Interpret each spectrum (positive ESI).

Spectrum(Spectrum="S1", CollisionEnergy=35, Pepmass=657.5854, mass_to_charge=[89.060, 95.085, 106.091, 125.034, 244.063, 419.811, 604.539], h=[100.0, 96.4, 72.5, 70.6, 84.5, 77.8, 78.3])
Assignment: Ion formula probably C39H78NO6+. What was isolated is the M+1 isotope of that ion. Eluted at 7.2 min.

Spectrum(Spectrum="S2", Charge="1+", CollisionEnergy=35, Pepmass=468.3893, mass_to_charge=[71.085, 73.028, 74.053, 85.101, 87.044, 89.059, 133.086, 177.112, 240.220, 280.118, 283.174, 285.179, 434.849, 440.199], h=[23.4, 14.6, 9.7, 22.0, 33.3, 100.0, 79.1, 30.4, 10.7, 10.5, 17.9, 12.7, 10.7, 11.8], label=["C5H11+", "C3H5O2+", "", "C6H13+", "C4H7O2+", "", "", "", "", "", "C12H27O7+", "", "", ""])
Assignment: Tentatively Hexaethylene glycol monododecyl ether, CCCCCCCCCCCCOCCOCCOCCOCCOCCOCCO or a related isomer (C24H50O7, [M+NH4]+). Likely class: Organooxygen compounds. Eluted at 6.3 min.
Chance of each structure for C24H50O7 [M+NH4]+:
- Hexaethylene glycol monododecyl ether, CCCCCCCCCCCCOCCOCCOCCOCCOCCOCCO, p=27%
- CCCCCCCCCCC(C)OCCOCCOCCOCCOCCOCCO (in silico), p=3%
- other, p=70%

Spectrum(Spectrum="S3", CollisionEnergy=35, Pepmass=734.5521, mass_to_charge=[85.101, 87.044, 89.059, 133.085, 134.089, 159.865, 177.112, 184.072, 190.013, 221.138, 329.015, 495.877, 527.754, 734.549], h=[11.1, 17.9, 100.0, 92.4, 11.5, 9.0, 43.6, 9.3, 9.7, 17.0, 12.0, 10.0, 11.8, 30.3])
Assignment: Fragments with one fitting formula: 89.059 C4H9O2+, 87.044 C4H7O2+, 85.101 C6H13+. Commonly read as 89.059 (polyethylene glycol unit), though other structures fit. No formula scored well. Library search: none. Eluted at 7.0 min.

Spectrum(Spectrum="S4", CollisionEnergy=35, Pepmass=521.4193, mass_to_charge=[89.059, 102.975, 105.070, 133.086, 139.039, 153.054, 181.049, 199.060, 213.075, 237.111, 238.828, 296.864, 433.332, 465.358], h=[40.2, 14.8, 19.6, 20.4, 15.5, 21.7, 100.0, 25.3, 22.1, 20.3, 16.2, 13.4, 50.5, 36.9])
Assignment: Fragments with one fitting formula: 153.054 C8H9O3+, 139.039 C7H7O3+, 105.070 C8H9+, 89.059 C4H9O2+. Commonly read as 89.059 (polyethylene glycol unit), though other structures fit. No formula scored well. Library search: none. Eluted at 6.1 min.

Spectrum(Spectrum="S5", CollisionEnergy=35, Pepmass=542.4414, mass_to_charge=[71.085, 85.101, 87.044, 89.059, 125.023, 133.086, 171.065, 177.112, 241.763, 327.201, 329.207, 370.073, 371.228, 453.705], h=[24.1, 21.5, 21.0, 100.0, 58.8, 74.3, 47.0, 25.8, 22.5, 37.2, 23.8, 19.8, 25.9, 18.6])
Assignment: Fragments with one fitting formula: 171.065 C8H11O4+, 125.023 C6H5O3+, 89.059 C4H9O2+, 87.044 C4H7O2+, 85.101 C6H13+, 71.085 C5H11+. Commonly read as 89.059 (polyethylene glycol unit), though other structures fit. No formula scored well. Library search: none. The spectrum may be mixed. Eluted at 5.9 min.

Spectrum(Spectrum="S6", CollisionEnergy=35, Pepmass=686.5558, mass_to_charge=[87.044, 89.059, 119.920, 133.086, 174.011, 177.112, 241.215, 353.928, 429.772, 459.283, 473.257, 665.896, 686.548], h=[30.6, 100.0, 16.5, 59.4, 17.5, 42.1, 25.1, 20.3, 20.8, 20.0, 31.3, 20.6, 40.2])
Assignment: Ranked ion formulas (unconfirmed): C39H76NO8+ (score 0.68, explains 59%). Top candidate: [M+H]+ of C39H75NO8. If C39H76NO8+: fragment formulas: 241.215 C15H29O2+, 87.044 C4H7O2+. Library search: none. The spectrum may be mixed. Eluted at 5.9 min.

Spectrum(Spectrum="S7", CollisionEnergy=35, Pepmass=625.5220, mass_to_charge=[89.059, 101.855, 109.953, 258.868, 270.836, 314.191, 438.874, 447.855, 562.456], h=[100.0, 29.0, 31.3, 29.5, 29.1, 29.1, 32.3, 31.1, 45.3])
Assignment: Ion formula probably C37H70NO6+. What was isolated is the M+1 isotope of that ion. Eluted at 6.7 min.

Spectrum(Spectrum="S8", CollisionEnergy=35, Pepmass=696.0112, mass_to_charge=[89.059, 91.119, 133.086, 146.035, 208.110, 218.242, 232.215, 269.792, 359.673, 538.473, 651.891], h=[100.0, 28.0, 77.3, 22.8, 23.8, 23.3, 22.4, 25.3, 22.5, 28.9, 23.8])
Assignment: Fragments with one fitting formula: 89.059 C4H9O2+. Commonly read as 89.059 (polyethylene glycol unit), though other structures fit. No formula scored well. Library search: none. The spectrum may be mixed. Eluted at 5.8 min.

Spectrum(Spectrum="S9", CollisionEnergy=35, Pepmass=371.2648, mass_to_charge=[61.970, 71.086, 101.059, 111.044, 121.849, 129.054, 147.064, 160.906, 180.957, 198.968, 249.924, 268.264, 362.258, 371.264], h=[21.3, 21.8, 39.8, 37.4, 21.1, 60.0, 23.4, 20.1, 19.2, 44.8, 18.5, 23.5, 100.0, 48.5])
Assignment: Fragments with one fitting formula: 129.054 C6H9O3+, 111.044 C6H7O2+, 101.059 C5H9O2+, 71.086 C5H11+. No formula scored well. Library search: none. Eluted at 6.5 min.

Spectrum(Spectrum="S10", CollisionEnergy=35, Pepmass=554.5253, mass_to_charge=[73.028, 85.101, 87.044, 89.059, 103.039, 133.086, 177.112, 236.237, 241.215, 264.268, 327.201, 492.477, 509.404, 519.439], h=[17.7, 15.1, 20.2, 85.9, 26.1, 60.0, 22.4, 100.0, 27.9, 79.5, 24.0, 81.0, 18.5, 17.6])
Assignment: Fragments with one fitting formula: 103.039 C4H7O3+, 89.059 C4H9O2+, 87.044 C4H7O2+, 85.101 C6H13+, 73.028 C3H5O2+. Commonly read as 89.059 (polyethylene glycol unit), though other structures fit. No formula scored well. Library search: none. The spectrum may be mixed. Eluted at 6.8 min.

Spectrum(Spectrum="S11", CollisionEnergy=35, Pepmass=572.4879, mass_to_charge=[73.065, 85.101, 89.059, 90.063, 117.091, 133.086, 134.089, 153.986, 177.112, 221.138, 304.316, 371.229, 374.818, 390.714], h=[7.6, 11.0, 100.0, 11.2, 11.8, 55.8, 8.4, 7.8, 26.1, 14.0, 7.5, 9.7, 8.3, 7.3], label=["C4H9O+", "C6H13+", "", "", "C6H13O2+", "", "", "", "", "", "", "", "", ""])
Assignment: Ion formula probably C33H66NO6+. The spectrum may be mixed. Eluted at 6.8 min.

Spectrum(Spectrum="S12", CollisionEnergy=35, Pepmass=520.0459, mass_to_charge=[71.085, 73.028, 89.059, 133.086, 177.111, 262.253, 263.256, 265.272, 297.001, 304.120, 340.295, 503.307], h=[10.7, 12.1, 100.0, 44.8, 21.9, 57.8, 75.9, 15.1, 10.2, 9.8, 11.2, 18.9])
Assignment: Fragments with one fitting formula: 89.059 C4H9O2+, 73.028 C3H5O2+, 71.085 C5H11+. Commonly read as 89.059 (polyethylene glycol unit), though other structures fit. No formula scored well. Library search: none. Eluted at 7.0 min.

Spectrum(Spectrum="S13", CollisionEnergy=35, Pepmass=654.5617, mass_to_charge=[81.070, 89.060, 95.085, 109.101, 146.912, 179.156, 219.907, 263.236, 311.293, 337.274, 339.289, 527.479, 601.518, 619.527], h=[8.3, 8.3, 21.3, 7.2, 7.0, 6.8, 7.7, 8.1, 14.7, 16.6, 32.3, 7.7, 100.0, 20.6], label=["C6H9+", "", "C7H11+", "C8H13+", "", "", "", "C18H31O+", "C20H39O2+", "C24H35N+•", "C21H39O3+", "C36H63O2+", "C39H69O4+ (2 H2O + NH3 lost)", "C39H71O5+ (H2O + NH3 lost)"])
Assignment: Ion C39H76NO6+, likely [M+NH4]+ of C39H72O6; structure open. Eluted at 6.4 min.
Chance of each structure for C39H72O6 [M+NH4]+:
- CCCCCCC(O)CC=CCCCCCCCC(=O)OCCCOC(=O)CCCCCCCC=CCC(O)CCCCCC, p=8%
- other, p=92%

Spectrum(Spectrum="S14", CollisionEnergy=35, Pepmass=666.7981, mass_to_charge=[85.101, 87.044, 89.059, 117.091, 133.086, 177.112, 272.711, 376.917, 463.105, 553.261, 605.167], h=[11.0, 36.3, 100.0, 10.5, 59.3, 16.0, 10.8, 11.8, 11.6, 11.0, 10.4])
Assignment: Fragments with one fitting formula: 117.091 C6H13O2+, 89.059 C4H9O2+, 87.044 C4H7O2+, 85.101 C6H13+. Commonly read as 89.059 (polyethylene glycol unit), though other structures fit. No formula scored well. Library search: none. The spectrum may be mixed. Eluted at 5.4 min.

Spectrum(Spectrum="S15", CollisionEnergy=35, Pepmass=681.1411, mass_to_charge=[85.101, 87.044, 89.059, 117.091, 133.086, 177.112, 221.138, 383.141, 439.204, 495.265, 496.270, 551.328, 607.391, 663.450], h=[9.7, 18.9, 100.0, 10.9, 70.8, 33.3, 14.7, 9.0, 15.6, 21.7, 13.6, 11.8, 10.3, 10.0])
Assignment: Fragments with one fitting formula: 117.091 C6H13O2+, 89.059 C4H9O2+, 87.044 C4H7O2+, 85.101 C6H13+. Commonly read as 89.059 (polyethylene glycol unit), though other structures fit. No formula scored well. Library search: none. The spectrum may be mixed. Eluted at 6.6 min.

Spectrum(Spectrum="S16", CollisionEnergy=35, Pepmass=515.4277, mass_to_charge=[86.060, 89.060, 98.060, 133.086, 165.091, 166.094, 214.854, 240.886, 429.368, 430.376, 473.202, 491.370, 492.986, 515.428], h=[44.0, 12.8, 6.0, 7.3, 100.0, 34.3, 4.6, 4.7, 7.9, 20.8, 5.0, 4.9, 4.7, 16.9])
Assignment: Fragments with one fitting formula: 165.091 C10H13O2+, 98.060 C5H8NO+, 89.060 C4H9O2+, 86.060 C4H8NO+. No formula scored well. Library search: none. Eluted at 6.3 min.

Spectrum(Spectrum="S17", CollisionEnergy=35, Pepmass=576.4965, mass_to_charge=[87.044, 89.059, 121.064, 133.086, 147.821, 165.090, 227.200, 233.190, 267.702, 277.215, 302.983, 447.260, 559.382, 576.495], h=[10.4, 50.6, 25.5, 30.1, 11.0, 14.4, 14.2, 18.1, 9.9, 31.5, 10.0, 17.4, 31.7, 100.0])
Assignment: Fragments with one fitting formula: 121.064 C8H9O+, 89.059 C4H9O2+, 87.044 C4H7O2+. Commonly read as 89.059 (polyethylene glycol unit), though other structures fit. No formula scored well. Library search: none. Eluted at 6.1 min.

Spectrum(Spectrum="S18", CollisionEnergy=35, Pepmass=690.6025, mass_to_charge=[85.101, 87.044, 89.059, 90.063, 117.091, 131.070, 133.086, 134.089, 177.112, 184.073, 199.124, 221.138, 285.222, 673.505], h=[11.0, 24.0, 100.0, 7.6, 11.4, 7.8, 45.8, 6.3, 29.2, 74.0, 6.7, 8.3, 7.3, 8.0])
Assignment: Fragments with one fitting formula: 131.070 C6H11O3+, 117.091 C6H13O2+, 89.059 C4H9O2+, 87.044 C4H7O2+, 85.101 C6H13+. Commonly read as 89.059 (polyethylene glycol unit), though other structures fit. No formula scored well. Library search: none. The spectrum may be mixed. Eluted at 6.9 min.

Spectrum(Spectrum="S19", CollisionEnergy=35, Pepmass=470.3681, mass_to_charge=[71.085, 73.028, 85.101, 87.044, 89.059, 90.063, 117.091, 133.086, 176.930, 177.112, 199.125, 284.179, 451.008, 470.369], h=[22.9, 14.0, 18.0, 17.8, 100.0, 12.6, 12.3, 49.4, 12.4, 30.5, 11.5, 14.4, 12.2, 93.1], label=["C5H11+", "C3H5O2+", "C6H13+", "C4H7O2+", "C4H9O2+", "", "C6H13O2+", "", "", "C8H17O4+", "", "", "", "C23H52NO8+ precursor"])
Assignment: Ion formula probably C23H52NO8+. The spectrum may be mixed. Eluted at 6.3 min.
Chance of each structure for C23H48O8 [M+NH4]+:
- CCCCCCCCCOCCOCCOCCOCCOCCOCCOCCO, p=29%
- other, p=71%

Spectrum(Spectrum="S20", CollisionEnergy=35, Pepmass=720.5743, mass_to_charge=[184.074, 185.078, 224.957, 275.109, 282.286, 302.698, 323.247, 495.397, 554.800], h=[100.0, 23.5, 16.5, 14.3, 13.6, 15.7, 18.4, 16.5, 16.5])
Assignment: Likely the lipid SM 34:1;O3 (C39H79N2O7P, [M+H]+). What was isolated is the M+1 isotope of that ion. Eluted at 5.5 min.

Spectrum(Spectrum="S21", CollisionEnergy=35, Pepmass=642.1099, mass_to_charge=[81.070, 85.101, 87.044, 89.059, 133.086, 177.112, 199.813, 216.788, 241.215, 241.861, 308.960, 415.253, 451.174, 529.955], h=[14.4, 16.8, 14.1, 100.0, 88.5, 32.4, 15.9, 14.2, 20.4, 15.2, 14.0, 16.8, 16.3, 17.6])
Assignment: Fragments with one fitting formula: 89.059 C4H9O2+, 87.044 C4H7O2+, 85.101 C6H13+, 81.070 C6H9+. Commonly read as 89.059 (polyethylene glycol unit), though other structures fit. No formula scored well. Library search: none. The spectrum may be mixed. Eluted at 5.8 min.

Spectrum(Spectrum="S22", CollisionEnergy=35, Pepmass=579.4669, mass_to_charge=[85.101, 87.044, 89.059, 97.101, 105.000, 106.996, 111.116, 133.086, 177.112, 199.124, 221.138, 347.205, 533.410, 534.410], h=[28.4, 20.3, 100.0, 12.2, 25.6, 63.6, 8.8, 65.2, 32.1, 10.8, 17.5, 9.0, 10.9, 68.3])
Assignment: Fragments with one fitting formula: 111.116 C8H15+, 97.101 C7H13+, 89.059 C4H9O2+, 87.044 C4H7O2+, 85.101 C6H13+. Commonly read as 89.059 (polyethylene glycol unit), though other structures fit. No formula scored well. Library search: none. The spectrum may be mixed. Eluted at 5.7 min.

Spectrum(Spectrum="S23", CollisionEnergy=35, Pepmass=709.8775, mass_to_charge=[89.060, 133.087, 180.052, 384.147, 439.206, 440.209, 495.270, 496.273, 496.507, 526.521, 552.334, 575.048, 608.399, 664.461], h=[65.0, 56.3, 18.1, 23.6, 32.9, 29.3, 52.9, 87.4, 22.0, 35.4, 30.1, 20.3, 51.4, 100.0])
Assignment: Fragments with one fitting formula: 89.060 C4H9O2+. Commonly read as 89.060 (polyethylene glycol unit), though other structures fit. No formula scored well. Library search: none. Eluted at 6.5 min.

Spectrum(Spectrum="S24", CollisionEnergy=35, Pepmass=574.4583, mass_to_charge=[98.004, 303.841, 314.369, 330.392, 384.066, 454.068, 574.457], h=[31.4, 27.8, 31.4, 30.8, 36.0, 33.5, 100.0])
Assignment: Composition C34H65KNO3+; not identified further. This ion alone may not settle the call. Some main peaks are unassigned, so the spectrum may be mixed. Eluted at 6.9 min.

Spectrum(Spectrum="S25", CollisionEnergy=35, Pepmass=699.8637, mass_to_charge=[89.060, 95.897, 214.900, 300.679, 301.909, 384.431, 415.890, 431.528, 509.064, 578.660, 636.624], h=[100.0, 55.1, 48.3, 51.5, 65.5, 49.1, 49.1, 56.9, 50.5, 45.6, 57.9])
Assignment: Likely inorganic or metal-containing ion. Eluted at 6.2 min.

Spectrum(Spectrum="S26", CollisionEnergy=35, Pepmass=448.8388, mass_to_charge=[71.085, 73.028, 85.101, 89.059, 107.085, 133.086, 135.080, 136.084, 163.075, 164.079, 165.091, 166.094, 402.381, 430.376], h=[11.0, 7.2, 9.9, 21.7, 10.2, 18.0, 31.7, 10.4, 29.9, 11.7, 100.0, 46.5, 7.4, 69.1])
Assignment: Fragments with one fitting formula: 165.091 C10H13O2+, 135.080 C9H11O+, 107.085 C8H11+, 89.059 C4H9O2+, 85.101 C6H13+, 73.028 C3H5O2+, 71.085 C5H11+. Commonly read as 89.059 (polyethylene glycol unit), though other structures fit. No formula scored well. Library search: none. The spectrum may be mixed. Eluted at 6.3 min.

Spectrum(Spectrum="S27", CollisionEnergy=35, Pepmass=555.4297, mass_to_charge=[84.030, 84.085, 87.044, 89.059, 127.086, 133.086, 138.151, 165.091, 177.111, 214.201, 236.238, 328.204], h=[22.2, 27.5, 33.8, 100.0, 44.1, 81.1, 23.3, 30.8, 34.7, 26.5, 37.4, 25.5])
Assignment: Fragments with one fitting formula: 165.091 C10H13O2+, 127.086 C6H11N2O+, 89.059 C4H9O2+, 87.044 C4H7O2+. Commonly read as 89.059 (polyethylene glycol unit), though other structures fit. No formula scored well. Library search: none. Eluted at 7.0 min.

Spectrum(Spectrum="S28", CollisionEnergy=35, Pepmass=555.5457, mass_to_charge=[82.065, 89.059, 224.237, 236.237, 237.240, 252.268, 254.247, 264.268, 265.271, 282.279, 462.465, 474.466, 492.477, 493.480], h=[4.3, 4.4, 10.2, 100.0, 4.0, 7.0, 12.9, 71.6, 3.5, 10.0, 3.9, 11.6, 81.2, 6.2], label=["C5H8N+", "", "C15H30N+", "C16H30N+", "", "C17H34N+", "C16H32NO+", "C18H34N+", "", "C18H36NO+", "", "C32H60NO+ (C2H11NO2 lost)", "C32H62NO2+ (C2H9NO lost)", ""])
Assignment: A weak lead: Cer 34:1;O2, C34H67NO3, [M+NH4]+. Eluted at 6.8 min.

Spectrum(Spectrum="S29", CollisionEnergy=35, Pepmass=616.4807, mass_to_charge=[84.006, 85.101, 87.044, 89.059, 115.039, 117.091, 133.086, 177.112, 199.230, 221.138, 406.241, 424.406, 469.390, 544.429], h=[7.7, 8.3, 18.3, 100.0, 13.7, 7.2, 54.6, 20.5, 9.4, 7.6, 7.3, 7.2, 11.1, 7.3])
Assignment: Fragments with one fitting formula: 117.091 C6H13O2+, 115.039 C5H7O3+, 89.059 C4H9O2+, 87.044 C4H7O2+, 85.101 C6H13+. Commonly read as 89.059 (polyethylene glycol unit), though other structures fit. No formula scored well. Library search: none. The spectrum may be mixed. Eluted at 5.9 min.

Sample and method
Sample origin: Homo sapiens
Mass spectrometer: Obitrap ID-X Tribrid
Clinical group: deceased body donor
Material: tibial bone
Decomposition stage: Fresh
Time: 2-10 days (fresh, pre-placement)
Method: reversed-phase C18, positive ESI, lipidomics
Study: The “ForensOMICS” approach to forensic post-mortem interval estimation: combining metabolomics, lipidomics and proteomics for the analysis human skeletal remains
